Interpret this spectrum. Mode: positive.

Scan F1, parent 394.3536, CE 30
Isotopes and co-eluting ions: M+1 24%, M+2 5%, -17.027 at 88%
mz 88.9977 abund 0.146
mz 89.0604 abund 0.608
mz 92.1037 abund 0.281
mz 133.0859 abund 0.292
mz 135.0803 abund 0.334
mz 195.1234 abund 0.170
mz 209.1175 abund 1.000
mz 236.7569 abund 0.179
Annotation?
Tentative composition C21H48NO5+. This spectrum alone may not be enough to confirm it. It comes off at 1.7 min.

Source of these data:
Organism: Homo sapiens
Mass spectrometer: Thermo Q Exactive Orbitrap
Sample: extract: methanol; method: positive ion mode, C18 reversed phase; strain: A375; material: melanoma cells; chromatography: Reversed phase; Phenomenex Kinetex C18 (30 x 2.1mm,1.7 um)
Data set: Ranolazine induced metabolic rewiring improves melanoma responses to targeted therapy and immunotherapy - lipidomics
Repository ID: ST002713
